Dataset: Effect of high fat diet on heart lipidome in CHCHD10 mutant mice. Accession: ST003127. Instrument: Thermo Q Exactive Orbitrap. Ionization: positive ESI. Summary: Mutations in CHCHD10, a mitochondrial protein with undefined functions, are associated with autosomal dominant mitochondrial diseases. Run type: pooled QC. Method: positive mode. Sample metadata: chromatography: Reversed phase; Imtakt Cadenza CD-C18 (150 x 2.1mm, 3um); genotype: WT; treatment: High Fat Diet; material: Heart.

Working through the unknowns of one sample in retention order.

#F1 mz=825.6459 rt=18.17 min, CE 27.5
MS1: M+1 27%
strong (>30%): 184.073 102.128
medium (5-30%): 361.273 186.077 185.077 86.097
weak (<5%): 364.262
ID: Small ions: 102.128 C6H16N+, 86.097 C5H12N+. No formula scored well. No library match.

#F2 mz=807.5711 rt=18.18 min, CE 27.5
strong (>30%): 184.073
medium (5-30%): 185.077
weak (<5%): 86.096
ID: Probably PC 38:6, C46H80NO8P, as [M+H]+. What was isolated is the M+1 isotope of that ion. Confidence 0.82. The spectrum may be mixed.

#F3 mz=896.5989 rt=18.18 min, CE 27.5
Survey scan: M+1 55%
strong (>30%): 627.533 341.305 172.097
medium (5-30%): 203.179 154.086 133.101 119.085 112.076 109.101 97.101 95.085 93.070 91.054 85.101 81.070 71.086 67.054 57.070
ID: Small ions: 172.097 C8H14NO3+, 133.101 C10H13+, 119.085 C9H11+, 112.076 C6H10NO+, 109.101 C8H13+, 97.101 C7H13+, 95.085 C7H11+, 93.070 C7H9+, 91.054 C7H7+, 85.101 C6H13+, 81.070 C6H9+, 71.086 C5H11+, 67.054 C5H7+, 57.070 C4H9+. Often a marker: 91.054 (benzyl or tropylium); isomers are possible. No formula scored well. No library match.

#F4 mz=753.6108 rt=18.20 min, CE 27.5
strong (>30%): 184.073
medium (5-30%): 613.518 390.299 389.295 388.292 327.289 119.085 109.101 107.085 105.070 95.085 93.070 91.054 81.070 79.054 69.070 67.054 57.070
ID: Small ions: 119.085 C9H11+, 109.101 C8H13+, 107.085 C8H11+, 105.070 C8H9+, 95.085 C7H11+, 93.070 C7H9+, 91.054 C7H7+, 81.070 C6H9+, 79.054 C6H7+, 69.070 C5H9+, 67.054 C5H7+, 57.070 C4H9+. No formula scored well. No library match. The spectrum may be mixed.

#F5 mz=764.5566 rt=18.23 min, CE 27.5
strong (>30%): 186.078 185.077 184.073
medium (5-30%): 187.081
weak (<5%): 86.096 [C5H12N+]
ID: Best ion formula, uncertain: C44H79NO7P+. Confidence 0.61. The spectrum may be mixed.

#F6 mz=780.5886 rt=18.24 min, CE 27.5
strong (>30%): 184.073
medium (5-30%): 639.534 353.305 [C22H41O3+] 95.085 [C7H11+] 86.096 [C5H12N+]
weak (<5%): 109.101 [C8H13+] 91.054 [C7H7+] 81.070 [C6H9+]
ID: Best ion formula, uncertain: C45H83NO7P+. The spectrum may be mixed.

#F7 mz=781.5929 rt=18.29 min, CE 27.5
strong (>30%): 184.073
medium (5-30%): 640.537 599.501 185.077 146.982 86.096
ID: Best ion formula, uncertain: C45H83NO7P+.

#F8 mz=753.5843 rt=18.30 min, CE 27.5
strong (>30%): 570.521 [C36H69NNaO2+] 184.073
medium (5-30%): 694.513 [C38H74NNaO6P+ (loss of C3H9N)] 390.299 389.296 388.292 362.275 146.981 [C2H5NaO4P+] 121.101 [C9H13+] 119.085 [C9H11+] 109.101 [C8H13+] 95.085 [C7H11+] 93.070 [C7H9+] 91.054 [C7H7+] 86.096 [C5H12N+] 81.070 [C6H9+] 79.054 [C6H7+] 67.054 [C5H7+]
ID: Best ion formula, uncertain: C41H83N2NaO6P+. This ion alone may not settle the call. Confidence 0.82. The spectrum may be mixed.

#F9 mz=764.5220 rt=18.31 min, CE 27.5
strong (>30%): 186.078 185.077 184.073
medium (5-30%): 187.081
weak (<5%): 86.096 [C5H12N+]
ID: Best ion formula, uncertain: C43H75NO8P+. The spectrum may be mixed.

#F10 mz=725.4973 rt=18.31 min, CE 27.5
strong (>30%): 365.264 364.260 [C22H36O4+•] 362.276 361.273 [C23H37O3+] 266.284 203.179 [C15H23+] 133.101 [C10H13+] 129.054 [C6H9O3+] 121.101 [C9H13+] 119.085 [C9H11+] 107.085 [C8H11+] 105.070 [C8H9+] 95.085 [C7H11+] 93.070 [C7H9+] 91.054 [C7H7+] 81.070 [C6H9+] 79.054 [C6H7+] 67.054 [C5H7+]
ID: Best ion formula, uncertain: C44H69O8+. Confidence 0.55. The spectrum may be mixed.

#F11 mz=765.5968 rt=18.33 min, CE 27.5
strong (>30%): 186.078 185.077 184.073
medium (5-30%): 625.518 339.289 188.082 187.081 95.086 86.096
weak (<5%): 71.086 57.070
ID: Small ions: 95.086 C7H11+, 86.096 C5H12N+. No formula scored well. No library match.

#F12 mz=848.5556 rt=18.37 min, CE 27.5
strong (>30%): 184.073
medium (5-30%): 162.956 [C2H5KO4P+] 86.096 [C5H12N+]
ID: Probably PC 38:4, C46H84NO8P, as [M+K]+. This ion alone may not settle the call. Confidence 0.81.

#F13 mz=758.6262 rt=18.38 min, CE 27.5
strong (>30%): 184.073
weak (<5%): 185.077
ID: [M+H]+ of SM 38:2;O2, C43H85N2O6P. What was isolated is the M+1 isotope of that ion. Confidence 0.92. The spectrum may be mixed.

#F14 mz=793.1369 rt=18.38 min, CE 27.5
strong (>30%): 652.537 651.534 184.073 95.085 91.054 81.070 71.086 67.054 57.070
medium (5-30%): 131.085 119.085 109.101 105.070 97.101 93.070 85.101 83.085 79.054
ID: Small ions: 131.085 C10H11+, 119.085 C9H11+, 109.101 C8H13+, 105.070 C8H9+, 97.101 C7H13+, 95.085 C7H11+, 93.070 C7H9+, 91.054 C7H7+, 85.101 C6H13+, 83.085 C6H11+, 81.070 C6H9+, 79.054 C6H7+, 71.086 C5H11+, 67.054 C5H7+, 57.070 C4H9+. Often a marker: 91.054 (benzyl or tropylium); isomers are possible. No formula scored well. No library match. The spectrum may be mixed.

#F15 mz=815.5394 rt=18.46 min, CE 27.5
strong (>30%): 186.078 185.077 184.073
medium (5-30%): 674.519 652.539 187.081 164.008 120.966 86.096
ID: Best ion formula, uncertain: C45H78NNaO8P+. What was isolated is the M+1 isotope of that ion. Confidence 0.76. The spectrum may be mixed.

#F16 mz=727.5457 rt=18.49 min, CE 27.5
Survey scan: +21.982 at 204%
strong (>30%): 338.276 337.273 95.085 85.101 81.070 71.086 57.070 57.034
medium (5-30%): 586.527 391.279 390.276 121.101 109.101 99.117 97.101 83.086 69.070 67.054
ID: Probably PE O-36:4, C41H76NO7P, as [M+H]+. What was isolated is the M+1 isotope of that ion. Confidence 0.82.

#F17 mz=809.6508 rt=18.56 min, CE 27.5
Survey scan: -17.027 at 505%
strong (>30%): 184.073
weak (<5%): 86.096 [C5H12N+]
ID: Ion C47H90N2O6P+, likely [M+H]+ of C47H89N2O6P; structure open. Confidence 0.83.

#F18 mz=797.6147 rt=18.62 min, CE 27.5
strong (>30%): 184.073
medium (5-30%): 186.078 185.077 86.096 [C5H12N+]
weak (<5%): 656.556
ID: Best ion formula, uncertain: C45H86N2O7P+. This ion alone may not settle the call. Confidence 0.83.

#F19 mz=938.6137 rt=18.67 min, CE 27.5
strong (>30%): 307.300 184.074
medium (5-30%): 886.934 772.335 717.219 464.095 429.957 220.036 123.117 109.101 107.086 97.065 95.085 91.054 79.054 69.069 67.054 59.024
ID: Small ions: 123.117 C9H15+, 109.101 C8H13+, 107.086 C8H11+, 97.065 C6H9O+, 95.085 C7H11+, 91.054 C7H7+, 79.054 C6H7+, 69.069 C5H9+, 67.054 C5H7+. No formula scored well. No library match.

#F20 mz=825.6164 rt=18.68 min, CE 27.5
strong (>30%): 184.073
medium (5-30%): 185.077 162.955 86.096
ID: Best ion formula, uncertain: C47H87NO8P+.

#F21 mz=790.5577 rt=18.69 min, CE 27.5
strong (>30%): 186.078 185.077 184.073
medium (5-30%): 605.549 [C39H73O4+] 187.081 86.096 [C5H12N+]
weak (<5%): 95.085 [C7H11+]
ID: Ion C42H81NO10P+, likely [M+H]+ of C42H80NO10P; structure open. Class: Glycerophospholipids. Confidence 0.89. The spectrum may be mixed.

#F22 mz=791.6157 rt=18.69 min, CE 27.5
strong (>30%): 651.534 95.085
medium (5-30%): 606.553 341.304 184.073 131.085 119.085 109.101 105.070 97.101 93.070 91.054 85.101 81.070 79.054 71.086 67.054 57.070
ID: Small ions: 131.085 C10H11+, 119.085 C9H11+, 109.101 C8H13+, 105.070 C8H9+, 97.101 C7H13+, 95.085 C7H11+, 93.070 C7H9+, 91.054 C7H7+, 85.101 C6H13+, 81.070 C6H9+, 79.054 C6H7+, 71.086 C5H11+, 67.054 C5H7+, 57.070 C4H9+. Often a marker: 91.054 (benzyl or tropylium); isomers are possible. No formula scored well. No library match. The spectrum may be mixed.

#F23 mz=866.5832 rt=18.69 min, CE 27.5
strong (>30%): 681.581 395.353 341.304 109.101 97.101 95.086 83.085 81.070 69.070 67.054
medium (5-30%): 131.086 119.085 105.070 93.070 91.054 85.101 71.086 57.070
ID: Small ions: 131.086 C10H11+, 119.085 C9H11+, 109.101 C8H13+, 105.070 C8H9+, 97.101 C7H13+, 95.086 C7H11+, 93.070 C7H9+, 91.054 C7H7+, 85.101 C6H13+, 83.085 C6H11+, 81.070 C6H9+, 71.086 C5H11+, 69.070 C5H9+, 67.054 C5H7+, 57.070 C4H9+. Often a marker: 91.054 (benzyl or tropylium); isomers are possible. No formula scored well. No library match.

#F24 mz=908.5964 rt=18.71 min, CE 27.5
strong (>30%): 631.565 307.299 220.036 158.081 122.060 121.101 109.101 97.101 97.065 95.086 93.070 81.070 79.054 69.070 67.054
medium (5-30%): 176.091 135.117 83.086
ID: Small ions: 158.081 C7H12NO3+, 135.117 C10H15+, 122.060 C7H8NO+, 121.101 C9H13+, 109.101 C8H13+, 97.101 C7H13+, 97.065 C6H9O+, 95.086 C7H11+, 93.070 C7H9+, 83.086 C6H11+, 81.070 C6H9+, 79.054 C6H7+, 69.070 C5H9+, 67.054 C5H7+. No formula scored well. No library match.

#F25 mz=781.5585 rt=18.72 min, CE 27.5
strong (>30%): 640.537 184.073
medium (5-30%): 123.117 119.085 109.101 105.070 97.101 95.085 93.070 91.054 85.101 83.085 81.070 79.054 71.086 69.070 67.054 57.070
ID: Small ions: 123.117 C9H15+, 119.085 C9H11+, 109.101 C8H13+, 105.070 C8H9+, 97.101 C7H13+, 95.085 C7H11+, 93.070 C7H9+, 91.054 C7H7+, 85.101 C6H13+, 83.085 C6H11+, 81.070 C6H9+, 79.054 C6H7+, 71.086 C5H11+, 69.070 C5H9+, 67.054 C5H7+, 57.070 C4H9+. No formula scored well. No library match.
